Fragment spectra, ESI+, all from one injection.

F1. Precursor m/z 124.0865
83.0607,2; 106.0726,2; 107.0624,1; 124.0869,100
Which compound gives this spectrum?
Ion formula C6H10N3+; adduct and structure open. RT 8.1 min.

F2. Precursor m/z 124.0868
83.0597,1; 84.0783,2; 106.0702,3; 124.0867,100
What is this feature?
Best ion formula, uncertain: C6H10N3+. RT 8.1 min.

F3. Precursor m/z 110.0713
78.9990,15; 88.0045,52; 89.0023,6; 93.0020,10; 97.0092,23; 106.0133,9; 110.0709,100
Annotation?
Ion C5H8N3+, likely [M+H]+ of C5H7N3; structure open. RT 9.1 min.

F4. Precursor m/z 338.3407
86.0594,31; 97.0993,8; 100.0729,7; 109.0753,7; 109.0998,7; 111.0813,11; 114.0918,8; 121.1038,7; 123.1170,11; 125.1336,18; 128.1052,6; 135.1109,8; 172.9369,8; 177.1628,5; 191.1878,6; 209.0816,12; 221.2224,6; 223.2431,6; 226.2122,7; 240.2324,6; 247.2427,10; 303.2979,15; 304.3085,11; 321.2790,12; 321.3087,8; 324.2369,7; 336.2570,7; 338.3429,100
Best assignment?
Likely the lipid FA 22:1 amide (C22H43NO, [M+H]+). RT 7.7 min.

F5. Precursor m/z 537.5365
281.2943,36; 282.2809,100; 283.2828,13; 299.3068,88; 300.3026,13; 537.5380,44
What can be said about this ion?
Ion formula C34H69N2O2+; adduct and structure open. Likely class: Fatty Acyls. A better scan would help confirm this. Confidence 0.98. RT 7.4 min.
Fragment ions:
- 537.5380: precursor
- 299.3068: C18H39N2O+
- 281.2943: C18H37N2+

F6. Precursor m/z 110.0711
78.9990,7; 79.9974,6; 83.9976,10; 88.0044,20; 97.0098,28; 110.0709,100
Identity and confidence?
Ion C5H8N3+, likely [M+H]+ of C5H7N3; structure open. RT 9.1 min.

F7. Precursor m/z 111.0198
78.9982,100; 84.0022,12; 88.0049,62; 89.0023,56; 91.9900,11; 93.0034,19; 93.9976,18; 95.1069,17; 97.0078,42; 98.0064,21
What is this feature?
Best ion formula, uncertain: C2H8O3P+. A better scan would help confirm this. Much of the strong signal is not assigned to this ion. RT 9.0 min.

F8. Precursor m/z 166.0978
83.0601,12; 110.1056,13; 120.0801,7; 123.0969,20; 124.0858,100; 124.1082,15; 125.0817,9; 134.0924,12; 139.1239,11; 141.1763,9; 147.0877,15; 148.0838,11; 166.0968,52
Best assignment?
Ion C8H12N3O+, likely [M+H]+ of C8H11N3O; structure open. A better scan would help confirm this. Confidence 0.79. RT 9.0 min.
Fragment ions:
- 166.0968: precursor
- 124.0858: C6H10N3+ (loss of C2H2O)
- 83.0601: C4H7N2+ (loss of C4H5NO)

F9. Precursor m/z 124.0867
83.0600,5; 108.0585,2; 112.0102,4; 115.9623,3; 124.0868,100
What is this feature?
Ion formula C6H10N3+; adduct and structure open. RT 7.9 min.

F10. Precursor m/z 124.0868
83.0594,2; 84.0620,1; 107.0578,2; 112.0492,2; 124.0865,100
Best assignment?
Ion formula C6H10N3+; adduct and structure open. RT 8.5 min.

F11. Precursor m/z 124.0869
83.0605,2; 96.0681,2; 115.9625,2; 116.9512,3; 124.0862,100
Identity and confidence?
Ion formula C6H10N3+; adduct and structure open. RT 7.9 min.

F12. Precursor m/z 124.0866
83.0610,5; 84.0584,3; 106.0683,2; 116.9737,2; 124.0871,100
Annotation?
Ion formula C6H10N3+; adduct and structure open. RT 7.9 min.

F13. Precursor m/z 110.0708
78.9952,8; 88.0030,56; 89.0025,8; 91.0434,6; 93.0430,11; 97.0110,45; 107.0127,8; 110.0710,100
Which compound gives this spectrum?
Ion formula C5H8N3+; adduct and structure open. A better scan would help confirm this. RT 9.0 min.

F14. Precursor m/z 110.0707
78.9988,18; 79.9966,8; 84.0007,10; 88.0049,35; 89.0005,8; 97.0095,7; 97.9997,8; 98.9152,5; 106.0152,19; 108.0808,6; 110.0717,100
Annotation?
Ion formula C5H8N3+; adduct and structure open. A better scan would help confirm this. RT 9.0 min.

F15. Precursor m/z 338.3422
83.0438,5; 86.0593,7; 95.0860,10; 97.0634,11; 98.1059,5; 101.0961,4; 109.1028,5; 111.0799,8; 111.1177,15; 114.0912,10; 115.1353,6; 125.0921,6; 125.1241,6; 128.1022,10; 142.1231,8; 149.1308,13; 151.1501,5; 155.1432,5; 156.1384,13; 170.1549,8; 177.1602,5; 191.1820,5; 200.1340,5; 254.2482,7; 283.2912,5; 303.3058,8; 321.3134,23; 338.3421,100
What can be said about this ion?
Tentatively the lipid FA 22:1 amide (C22H43NO, [M+H]+). Confidence 0.69. RT 7.8 min.
Fragment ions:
- 338.3421: precursor
- 321.3134: C22H41O+ (loss of NH3)
- 303.3058: C22H39+ (loss of H2O + NH3)
- 254.2482: C16H32NO+ (loss of C6H12)
- 156.1384: C9H18NO+
- 155.1432: C10H19O+
- 142.1231: C8H16NO+
- 114.0912: C6H12NO+
- 111.1177: C8H15+
- 111.0799: C7H11O+
- 101.0961: C6H13O+
- 97.0634: C6H9O+
- 95.0860: C7H11+
- 86.0593: C4H8NO+

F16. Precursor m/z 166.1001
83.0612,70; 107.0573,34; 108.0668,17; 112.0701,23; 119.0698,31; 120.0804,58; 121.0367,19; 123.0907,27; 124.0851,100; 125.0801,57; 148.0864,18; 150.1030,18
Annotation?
Small ions: 83.0612 C4H7N2+. No formula scored well. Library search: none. RT 8.9 min.

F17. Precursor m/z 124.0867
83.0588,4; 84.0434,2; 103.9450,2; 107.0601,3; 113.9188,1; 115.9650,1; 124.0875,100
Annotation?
Ion formula C6H10N3+; adduct and structure open. A better scan would help confirm this. RT 8.1 min.

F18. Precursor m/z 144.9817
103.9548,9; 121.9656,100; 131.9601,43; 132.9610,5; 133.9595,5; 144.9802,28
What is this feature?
Likely inorganic or metal-containing ion. Confidence 0.80. RT 8.8 min.

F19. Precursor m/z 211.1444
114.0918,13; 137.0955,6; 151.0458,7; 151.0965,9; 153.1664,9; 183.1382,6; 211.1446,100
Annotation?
Ion C11H19N2O2+, likely [M+H]+ of C11H18N2O2; structure open. RT 8.8 min.

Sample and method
Instrument: maXis
Run type: blank
Method: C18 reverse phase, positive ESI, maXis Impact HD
Dataset: HMP cultures full set
